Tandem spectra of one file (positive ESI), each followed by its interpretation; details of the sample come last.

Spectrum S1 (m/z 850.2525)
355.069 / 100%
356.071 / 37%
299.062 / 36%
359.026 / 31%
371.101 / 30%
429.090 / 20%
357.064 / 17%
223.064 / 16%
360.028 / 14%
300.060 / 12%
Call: Likely siloxane background ion. RT = 842 s

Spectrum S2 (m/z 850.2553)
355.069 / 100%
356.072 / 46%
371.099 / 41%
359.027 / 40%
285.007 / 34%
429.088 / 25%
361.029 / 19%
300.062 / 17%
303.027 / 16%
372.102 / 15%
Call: Likely siloxane background ion. RT = 808 s

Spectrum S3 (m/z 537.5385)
282.278 / 100% C18H36NO+
281.295 / 24% C18H37N2+
299.306 / 23% C18H39N2O+
283.275 / 14% C17H35N2O+
124.082 / 5%
193.137 / 4%
407.037 / 4%
537.536 / 4% C34H69N2O2+ precursor
327.329 / 4% C21H43O2+
293.179 / 4%
Call: Ion C34H69N2O2+, likely [M+H]+ of C34H68N2O2; structure open. Likely class: Fatty Acyls. RT = 818 s.
Candidates for C34H68N2O2 [M+H]+, with the chance of each: N-[2-(hexadecanoylamino)ethyl]hexadecanamide, CCCCCCCCCCCCCCCC(=O)NCCNC(=O)CCCCCCCCCCCCCCC (0.52); none of these (0.48)

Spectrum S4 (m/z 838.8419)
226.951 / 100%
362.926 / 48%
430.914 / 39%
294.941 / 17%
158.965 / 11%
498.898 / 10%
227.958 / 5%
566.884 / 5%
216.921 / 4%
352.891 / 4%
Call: Likely salt cluster ion: C12H8O20F6Na11+. RT = 1215 s

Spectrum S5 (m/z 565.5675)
282.279 / 100% C18H36NO+
310.308 / 72% C20H40NO+
327.332 / 21%
283.283 / 18%
299.302 / 17%
311.314 / 17%
281.295 / 14% C18H37N2+
283.252 / 12%
309.327 / 10% C20H41N2+
499.220 / 8%
Call: Ion formula probably C36H73N2O2+. RT = 1176 s.
Candidates for C36H72N2O2 [M+H]+, with the chance of each: N-[2-(hexadecanoylamino)ethyl]octadecanamide, CCCCCCCCCCCCCCCCCC(=O)NCCNC(=O)CCCCCCCCCCCCCCC (0.26); N-[4-(hexadecanoylamino)butyl]hexadecanamide, CCCCCCCCCCCCCCCC(=O)NCCCCNC(=O)CCCCCCCCCCCCCCC (0.06); none of these (0.68)

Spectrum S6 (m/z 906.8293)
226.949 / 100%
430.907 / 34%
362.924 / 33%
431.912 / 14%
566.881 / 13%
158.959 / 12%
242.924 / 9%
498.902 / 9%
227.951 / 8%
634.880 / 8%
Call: Likely salt cluster ion: C13H13O26Na14+. A better scan would help confirm this. RT = 856 s

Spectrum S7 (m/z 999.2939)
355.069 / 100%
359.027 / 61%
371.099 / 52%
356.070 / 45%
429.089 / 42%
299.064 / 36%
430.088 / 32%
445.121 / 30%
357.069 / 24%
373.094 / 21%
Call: Likely siloxane background ion. RT = 808 s

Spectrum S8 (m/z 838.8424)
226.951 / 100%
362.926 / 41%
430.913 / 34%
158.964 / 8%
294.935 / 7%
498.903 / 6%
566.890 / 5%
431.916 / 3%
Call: Likely salt cluster ion: C12H8O20F6Na11+. RT = 851 s

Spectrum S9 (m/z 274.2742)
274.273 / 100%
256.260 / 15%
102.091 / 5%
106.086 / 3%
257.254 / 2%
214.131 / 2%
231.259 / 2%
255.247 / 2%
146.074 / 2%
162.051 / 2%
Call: Ion formula probably C16H36NO2+. RT = 1110 s

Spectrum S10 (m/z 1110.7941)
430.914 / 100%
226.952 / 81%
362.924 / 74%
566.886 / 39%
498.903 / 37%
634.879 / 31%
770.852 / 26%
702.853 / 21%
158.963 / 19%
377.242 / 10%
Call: Likely salt cluster ion: C16H12O28F6Na15+. RT = 1222 s

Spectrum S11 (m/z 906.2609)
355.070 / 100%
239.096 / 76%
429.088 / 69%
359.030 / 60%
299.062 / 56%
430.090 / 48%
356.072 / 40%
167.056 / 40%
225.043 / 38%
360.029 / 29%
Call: Likely siloxane background ion. RT = 801 s

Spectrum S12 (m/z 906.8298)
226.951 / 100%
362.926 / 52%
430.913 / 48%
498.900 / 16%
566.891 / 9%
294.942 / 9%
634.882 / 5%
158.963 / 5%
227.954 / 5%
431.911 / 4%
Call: Likely salt cluster ion: C13H13O26Na14+. RT = 1218 s

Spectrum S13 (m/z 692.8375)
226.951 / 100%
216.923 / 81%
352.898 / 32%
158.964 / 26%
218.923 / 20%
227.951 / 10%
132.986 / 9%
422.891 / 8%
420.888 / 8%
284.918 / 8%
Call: Likely inorganic or metal-containing ion. RT = 1226 s

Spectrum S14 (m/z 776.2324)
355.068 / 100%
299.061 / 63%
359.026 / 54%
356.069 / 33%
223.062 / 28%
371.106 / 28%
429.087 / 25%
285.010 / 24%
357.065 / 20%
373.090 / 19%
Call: Likely siloxane background ion. RT = 799 s

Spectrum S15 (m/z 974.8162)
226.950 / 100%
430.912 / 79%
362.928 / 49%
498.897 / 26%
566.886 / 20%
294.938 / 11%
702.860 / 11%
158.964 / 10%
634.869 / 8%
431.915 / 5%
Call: Likely salt cluster ion: C14H14O28Na15+. RT = 1220 s

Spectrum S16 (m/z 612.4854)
340.246 / 100% C19H34NO4+
132.067 / 32%
322.244 / 26%
209.185 / 20%
109.101 / 11% C8H13+
342.258 / 11%
565.279 / 11%
219.205 / 10%
121.085 / 9% C5H13O3+
168.060 / 8%
Call: Ion formula probably C35H66NO7+. RT = 1161 s

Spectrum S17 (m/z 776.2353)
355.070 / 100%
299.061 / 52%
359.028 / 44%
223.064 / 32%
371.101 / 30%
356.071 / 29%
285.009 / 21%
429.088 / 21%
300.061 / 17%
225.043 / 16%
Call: Likely siloxane background ion. RT = 804 s

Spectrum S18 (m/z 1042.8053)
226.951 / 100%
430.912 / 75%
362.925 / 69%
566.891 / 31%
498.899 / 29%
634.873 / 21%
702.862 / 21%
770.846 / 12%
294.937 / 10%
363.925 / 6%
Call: Likely salt cluster ion: C15H13O28F3Na15+. RT = 1219 s

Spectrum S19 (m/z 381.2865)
381.283 / 100% C20H37N4O3+ precursor
336.232 / 84% C18H30N3O3+ (loss of C2H7N)
291.174 / 48%
225.163 / 21% C17H21+ (loss of C3H16N4O3)
279.163 / 21%
236.130 / 17% C13H18NO3+ (loss of C7H19N3)
306.215 / 14% C17H28N3O2+ (loss of C3H9NO)
164.107 / 12% C10H14NO+
178.096 / 12% C9H12N3O+
234.121 / 11%
Call: Ion C20H37N4O3+, likely [M+H]+ of C20H36N4O3; structure open. A better scan would help confirm this. RT = 1207 s

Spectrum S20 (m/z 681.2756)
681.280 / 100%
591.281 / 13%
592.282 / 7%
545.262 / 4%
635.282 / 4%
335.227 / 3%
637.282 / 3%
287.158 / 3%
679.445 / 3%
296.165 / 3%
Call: Losses from the precursor: CO2 to 637.282. No confident formula. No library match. RT = 1148 s

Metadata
Mass spectrometer: maXis
Material: tetrodotoxin
Run type: standard
Data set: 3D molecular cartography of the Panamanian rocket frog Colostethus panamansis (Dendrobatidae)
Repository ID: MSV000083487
